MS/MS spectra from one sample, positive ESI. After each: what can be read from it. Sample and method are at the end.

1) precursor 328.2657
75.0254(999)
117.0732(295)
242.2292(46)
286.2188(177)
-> Neutral losses: C3H6 to 286.2188. Formula candidates: C19H38NOS+, score 0.30. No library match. Retention 250 s.

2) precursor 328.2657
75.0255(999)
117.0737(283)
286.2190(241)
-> Neutral losses: C3H6 to 286.2190. Formula candidates: C19H38NOS+, score 0.33. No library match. Retention 241 s.

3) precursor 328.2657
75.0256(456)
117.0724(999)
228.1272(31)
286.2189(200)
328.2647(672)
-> Neutral losses: C3H6 to 286.2189. Formula candidates: C19H38NOS+, score 0.19. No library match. Retention 250 s.

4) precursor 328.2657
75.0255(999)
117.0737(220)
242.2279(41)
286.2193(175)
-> Neutral losses: C3H6 to 286.2193. Formula candidates: C19H38NOS+, score 0.34. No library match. Retention 245 s.

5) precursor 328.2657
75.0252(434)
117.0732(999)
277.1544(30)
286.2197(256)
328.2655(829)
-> Neutral losses: C3H6 to 286.2197. Formula candidates: C19H38NOS+, score 0.29. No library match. Retention 238 s.

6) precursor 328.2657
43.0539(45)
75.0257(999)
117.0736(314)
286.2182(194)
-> Neutral losses: C3H6 to 286.2182. Formula candidates: C19H38NOS+, score 0.34. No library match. Retention 243 s.

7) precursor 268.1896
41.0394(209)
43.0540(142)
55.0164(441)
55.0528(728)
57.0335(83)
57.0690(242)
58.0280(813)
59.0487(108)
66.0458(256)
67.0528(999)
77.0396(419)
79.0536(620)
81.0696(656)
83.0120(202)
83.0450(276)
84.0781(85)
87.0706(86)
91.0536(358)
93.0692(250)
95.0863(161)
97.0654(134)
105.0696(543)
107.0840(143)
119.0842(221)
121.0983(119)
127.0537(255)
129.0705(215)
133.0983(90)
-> Ion formula C15H26NO3+; adduct and structure open. Retention 248 s.
Fragment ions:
129.0705: C10H9+
127.0537: C10H7+
105.0696: C8H9+
97.0654: C6H9O+
95.0863: C7H11+
93.0692: C7H9+
91.0536: C7H7+
83.0120: C4H3O2+
81.0696: C6H9+
79.0536: C6H7+
59.0487: C3H7O+
58.0280: C2H4NO+
57.0690: C4H9+
57.0335: C3H5O+
43.0540: C3H7+
41.0394: C3H5+

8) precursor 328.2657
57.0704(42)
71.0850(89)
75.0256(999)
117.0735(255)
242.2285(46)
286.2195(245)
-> Neutral losses: C3H6 to 286.2195. Low-mass fragments fit 71.0850 C5H11+. Formula candidates: C19H38NOS+, score 0.35. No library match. Retention 239 s.

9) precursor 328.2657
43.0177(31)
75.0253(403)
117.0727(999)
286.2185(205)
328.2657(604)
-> Neutral losses: C3H6 to 286.2185. Formula candidates: C19H38NOS+, score 0.30. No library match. Retention 245 s.

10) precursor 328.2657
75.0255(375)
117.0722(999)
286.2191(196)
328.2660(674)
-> Neutral losses: C3H6 to 286.2191. Formula candidates: C19H38NOS+, score 0.28. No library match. Retention 241 s.

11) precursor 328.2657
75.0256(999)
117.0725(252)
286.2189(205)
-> Neutral losses: C3H6 to 286.2189. Formula candidates: C19H38NOS+, score 0.27. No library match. Retention 238 s.

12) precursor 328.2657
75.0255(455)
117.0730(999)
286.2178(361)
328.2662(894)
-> Neutral losses: C3H6 to 286.2178. Formula candidates: C19H38NOS+, score 0.33. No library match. Retention 243 s.

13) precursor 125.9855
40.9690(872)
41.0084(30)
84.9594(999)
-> Reads as inorganic or metal-containing ion. A better scan would help confirm this. Retention 244 s.

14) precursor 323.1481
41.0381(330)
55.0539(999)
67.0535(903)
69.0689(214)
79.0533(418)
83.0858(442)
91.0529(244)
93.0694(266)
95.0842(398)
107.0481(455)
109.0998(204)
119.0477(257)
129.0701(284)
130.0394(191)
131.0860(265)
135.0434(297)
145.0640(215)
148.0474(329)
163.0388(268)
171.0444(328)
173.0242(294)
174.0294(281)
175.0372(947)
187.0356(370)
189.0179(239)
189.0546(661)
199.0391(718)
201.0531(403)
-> Reads as metal adduct ion. Retention 238 s.

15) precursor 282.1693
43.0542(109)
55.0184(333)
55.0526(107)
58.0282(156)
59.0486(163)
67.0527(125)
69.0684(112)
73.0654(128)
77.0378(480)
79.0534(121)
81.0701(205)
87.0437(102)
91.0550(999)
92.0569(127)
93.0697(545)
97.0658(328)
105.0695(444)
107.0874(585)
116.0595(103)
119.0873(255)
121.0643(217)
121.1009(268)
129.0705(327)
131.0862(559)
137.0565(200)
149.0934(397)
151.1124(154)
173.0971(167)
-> Ion C15H24NO4+, likely [M+H]+ of C15H23NO4; structure open. Retention 251 s.
Fragment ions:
151.1124: C10H15O+
131.0862: C10H11+
129.0705: C10H9+
121.1009: C9H13+
121.0643: C8H9O+
105.0695: C8H9+
93.0697: C7H9+
91.0550: C7H7+
87.0437: C4H7O2+
81.0701: C6H9+
79.0534: C6H7+
77.0378: C6H5+
73.0654: C4H9O+
59.0486: C3H7O+
58.0282: C2H4NO+
55.0184: C3H3O+
43.0542: C3H7+
Ranked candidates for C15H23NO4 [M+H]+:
CC1CCC2CC(=O)N(C)C3OC4(C)CCC1C23OO4 (7%)
11-azaartemisinin, CC1CCC2C(C)C(O)=NC3OC4(C)CCC1C32OO4 (7%)
other (86%)

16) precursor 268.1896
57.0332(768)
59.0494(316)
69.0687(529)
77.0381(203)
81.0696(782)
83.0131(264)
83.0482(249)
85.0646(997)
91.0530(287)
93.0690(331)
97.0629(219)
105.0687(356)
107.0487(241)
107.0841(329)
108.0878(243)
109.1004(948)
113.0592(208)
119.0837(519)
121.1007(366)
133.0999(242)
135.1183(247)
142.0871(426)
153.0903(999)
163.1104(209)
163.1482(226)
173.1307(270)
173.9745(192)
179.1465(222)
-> Ion C15H26NO3+, likely [M+H]+ of C15H25NO3; structure open. Retention 248 s.
Fragment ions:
163.1482: C12H19+
163.1104: C11H15O+
153.0903: C9H13O2+
142.0871: C7H12NO2+
133.0999: C10H13+
121.1007: C9H13+
113.0592: C6H9O2+
109.1004: C8H13+
107.0487: C7H7O+
105.0687: C8H9+
93.0690: C7H9+
91.0530: C7H7+
85.0646: C5H9O+
83.0482: C5H7O+
83.0131: C4H3O2+
81.0696: C6H9+
77.0381: C6H5+
69.0687: C5H9+
59.0494: C3H7O+
57.0332: C3H5O+
Ranked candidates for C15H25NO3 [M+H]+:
CCCC1C(=O)NC(=O)CC12CC(C)(C)OC2(C)C (6%)
CCC1CC2(CCO1)CC(=O)NC(=O)C2CC(C)C (3%)
CC(C)CC1C(=O)NC(=O)CC12CCOC(C)(C)C2 (3%)
other (88%)

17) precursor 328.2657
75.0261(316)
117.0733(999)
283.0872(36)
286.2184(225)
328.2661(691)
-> Neutral losses: C3H6 to 286.2184. Formula candidates: C19H38NOS+, score 0.30. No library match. Retention 247 s.

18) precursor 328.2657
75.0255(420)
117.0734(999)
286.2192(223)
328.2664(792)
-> Neutral losses: C3H6 to 286.2192. Formula candidates: C19H38NOS+, score 0.31. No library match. Retention 239 s.

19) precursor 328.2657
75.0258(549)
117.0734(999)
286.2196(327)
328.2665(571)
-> Neutral losses: C3H6 to 286.2196. Formula candidates: C19H38NOS+, score 0.49. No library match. Retention 251 s.

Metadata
Organism: Penicillium atrosanguineum
Instrument: 6545 Q-TOF LC/MS
Preparation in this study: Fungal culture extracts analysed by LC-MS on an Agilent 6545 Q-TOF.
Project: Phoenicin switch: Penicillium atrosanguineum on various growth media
